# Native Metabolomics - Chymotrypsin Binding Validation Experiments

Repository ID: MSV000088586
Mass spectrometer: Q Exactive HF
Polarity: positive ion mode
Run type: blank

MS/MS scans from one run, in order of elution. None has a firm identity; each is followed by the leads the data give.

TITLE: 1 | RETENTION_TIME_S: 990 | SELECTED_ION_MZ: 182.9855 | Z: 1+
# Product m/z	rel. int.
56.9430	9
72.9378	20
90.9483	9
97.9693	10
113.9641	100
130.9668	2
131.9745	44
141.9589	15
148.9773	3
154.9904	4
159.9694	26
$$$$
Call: Reads as inorganic or metal-containing ion. (p = 0.80)

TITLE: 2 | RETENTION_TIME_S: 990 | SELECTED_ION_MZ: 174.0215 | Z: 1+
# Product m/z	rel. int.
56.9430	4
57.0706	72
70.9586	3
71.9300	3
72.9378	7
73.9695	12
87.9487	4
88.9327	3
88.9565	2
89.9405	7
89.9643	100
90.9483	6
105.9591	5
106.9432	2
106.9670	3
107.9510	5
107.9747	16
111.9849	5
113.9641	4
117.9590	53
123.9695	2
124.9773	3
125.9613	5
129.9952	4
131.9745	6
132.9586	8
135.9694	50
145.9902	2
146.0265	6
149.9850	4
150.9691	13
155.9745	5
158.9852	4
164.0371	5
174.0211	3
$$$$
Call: Reads as inorganic or metal-containing ion. (p = 0.80)

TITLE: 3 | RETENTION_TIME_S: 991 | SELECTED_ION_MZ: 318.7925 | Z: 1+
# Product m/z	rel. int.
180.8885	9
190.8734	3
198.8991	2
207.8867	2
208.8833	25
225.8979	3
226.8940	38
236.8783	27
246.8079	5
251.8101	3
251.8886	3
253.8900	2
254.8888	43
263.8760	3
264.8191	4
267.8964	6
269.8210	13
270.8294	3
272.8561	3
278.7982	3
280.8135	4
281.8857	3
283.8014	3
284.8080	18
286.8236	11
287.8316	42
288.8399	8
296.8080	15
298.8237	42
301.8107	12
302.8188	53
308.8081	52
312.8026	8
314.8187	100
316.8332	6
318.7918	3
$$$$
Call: Reads as inorganic or metal-containing ion. (p = 0.80)

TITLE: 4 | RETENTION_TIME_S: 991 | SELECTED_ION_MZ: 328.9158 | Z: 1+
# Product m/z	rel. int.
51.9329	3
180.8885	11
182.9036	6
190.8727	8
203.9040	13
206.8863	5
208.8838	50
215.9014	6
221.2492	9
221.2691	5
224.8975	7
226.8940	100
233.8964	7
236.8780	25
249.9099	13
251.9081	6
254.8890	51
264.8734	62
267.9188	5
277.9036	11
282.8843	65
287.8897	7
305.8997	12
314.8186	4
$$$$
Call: Reads as inorganic or metal-containing ion. (p = 0.80)

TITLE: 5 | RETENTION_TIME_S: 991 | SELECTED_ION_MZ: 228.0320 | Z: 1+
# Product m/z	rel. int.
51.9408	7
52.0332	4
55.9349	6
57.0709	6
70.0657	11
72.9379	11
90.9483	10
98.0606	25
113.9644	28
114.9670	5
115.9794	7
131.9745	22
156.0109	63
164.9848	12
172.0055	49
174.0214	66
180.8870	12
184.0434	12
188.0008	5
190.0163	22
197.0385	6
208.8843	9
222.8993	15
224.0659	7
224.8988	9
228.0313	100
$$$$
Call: Neutral losses: CO2 to 184.0434.

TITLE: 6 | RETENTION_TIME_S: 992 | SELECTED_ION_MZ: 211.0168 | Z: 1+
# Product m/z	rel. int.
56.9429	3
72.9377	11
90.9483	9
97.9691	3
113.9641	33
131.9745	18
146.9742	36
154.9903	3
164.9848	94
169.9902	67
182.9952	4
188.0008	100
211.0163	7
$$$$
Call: Reads as inorganic or metal-containing ion. (p = 0.80)

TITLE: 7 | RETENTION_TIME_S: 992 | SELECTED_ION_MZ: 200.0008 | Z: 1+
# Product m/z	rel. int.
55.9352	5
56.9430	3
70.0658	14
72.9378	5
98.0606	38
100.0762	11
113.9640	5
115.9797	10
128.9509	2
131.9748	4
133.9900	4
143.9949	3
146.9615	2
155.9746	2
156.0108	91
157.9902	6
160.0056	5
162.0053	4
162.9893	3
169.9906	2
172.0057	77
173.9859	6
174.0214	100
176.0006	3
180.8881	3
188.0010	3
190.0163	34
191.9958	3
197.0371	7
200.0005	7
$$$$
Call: Reads as iron adduct ion (FeC6H10NO3+). (p = 0.94)

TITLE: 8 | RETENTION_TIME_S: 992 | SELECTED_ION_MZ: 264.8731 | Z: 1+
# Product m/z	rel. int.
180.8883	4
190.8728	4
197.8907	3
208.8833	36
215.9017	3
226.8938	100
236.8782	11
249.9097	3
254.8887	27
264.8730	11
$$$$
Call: Reads as inorganic or metal-containing ion. (p = 0.80)

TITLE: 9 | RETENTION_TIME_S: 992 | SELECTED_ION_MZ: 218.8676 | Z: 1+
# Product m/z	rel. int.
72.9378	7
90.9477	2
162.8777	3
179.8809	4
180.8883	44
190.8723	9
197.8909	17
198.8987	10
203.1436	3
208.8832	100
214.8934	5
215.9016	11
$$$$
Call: Reads as inorganic or metal-containing ion. (p = 0.80)

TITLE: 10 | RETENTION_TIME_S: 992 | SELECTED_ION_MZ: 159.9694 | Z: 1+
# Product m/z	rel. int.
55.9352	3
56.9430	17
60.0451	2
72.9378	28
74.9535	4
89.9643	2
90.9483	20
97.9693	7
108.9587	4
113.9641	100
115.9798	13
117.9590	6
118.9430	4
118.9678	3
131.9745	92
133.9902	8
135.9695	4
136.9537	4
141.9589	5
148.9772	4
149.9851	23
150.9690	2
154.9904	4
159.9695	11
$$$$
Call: Reads as inorganic or metal-containing ion. (p = 0.80)

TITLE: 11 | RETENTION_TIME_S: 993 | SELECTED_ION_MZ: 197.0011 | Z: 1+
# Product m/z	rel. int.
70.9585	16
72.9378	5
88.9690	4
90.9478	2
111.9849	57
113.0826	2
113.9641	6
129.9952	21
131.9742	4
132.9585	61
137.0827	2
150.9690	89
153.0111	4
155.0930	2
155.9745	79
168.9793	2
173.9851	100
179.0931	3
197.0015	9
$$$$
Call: Reads as inorganic or metal-containing ion. (p = 0.80)

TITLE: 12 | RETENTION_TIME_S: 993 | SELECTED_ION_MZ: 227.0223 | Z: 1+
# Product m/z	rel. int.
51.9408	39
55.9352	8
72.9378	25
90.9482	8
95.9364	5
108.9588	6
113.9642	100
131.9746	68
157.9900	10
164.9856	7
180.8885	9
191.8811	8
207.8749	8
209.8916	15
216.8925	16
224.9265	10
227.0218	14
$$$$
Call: Reads as inorganic or metal-containing ion. (p = 0.80)

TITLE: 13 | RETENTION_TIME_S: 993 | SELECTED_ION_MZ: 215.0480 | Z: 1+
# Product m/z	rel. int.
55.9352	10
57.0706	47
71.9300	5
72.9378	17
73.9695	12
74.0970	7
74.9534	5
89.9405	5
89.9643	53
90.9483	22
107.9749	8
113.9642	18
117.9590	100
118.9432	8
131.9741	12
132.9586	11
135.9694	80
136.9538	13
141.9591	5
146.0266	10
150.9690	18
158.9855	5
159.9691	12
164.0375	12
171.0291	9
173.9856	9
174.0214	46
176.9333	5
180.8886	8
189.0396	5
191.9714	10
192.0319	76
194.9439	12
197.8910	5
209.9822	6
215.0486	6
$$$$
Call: Reads as iron adduct ion (FeC7H15N2O2+). (p = 0.92)

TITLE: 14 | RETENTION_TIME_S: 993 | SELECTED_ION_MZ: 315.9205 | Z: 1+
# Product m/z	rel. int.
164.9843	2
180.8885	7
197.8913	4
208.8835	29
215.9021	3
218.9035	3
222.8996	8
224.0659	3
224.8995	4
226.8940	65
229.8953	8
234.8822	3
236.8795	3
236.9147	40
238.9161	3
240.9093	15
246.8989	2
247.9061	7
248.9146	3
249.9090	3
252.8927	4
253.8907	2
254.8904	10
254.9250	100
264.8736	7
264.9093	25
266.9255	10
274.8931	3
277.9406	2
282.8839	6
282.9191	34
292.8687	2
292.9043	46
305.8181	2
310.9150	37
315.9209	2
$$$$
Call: Reads as inorganic or metal-containing ion. (p = 0.80)

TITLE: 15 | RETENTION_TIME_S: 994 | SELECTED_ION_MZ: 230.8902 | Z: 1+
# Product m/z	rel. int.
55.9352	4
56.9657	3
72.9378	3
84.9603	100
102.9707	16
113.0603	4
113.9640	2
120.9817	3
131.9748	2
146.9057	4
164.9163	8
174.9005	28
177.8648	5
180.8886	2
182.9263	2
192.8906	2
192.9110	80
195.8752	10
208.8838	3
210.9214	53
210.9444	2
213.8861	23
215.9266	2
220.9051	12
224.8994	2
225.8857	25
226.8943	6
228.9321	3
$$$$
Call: Reads as inorganic or metal-containing ion. (p = 0.80)
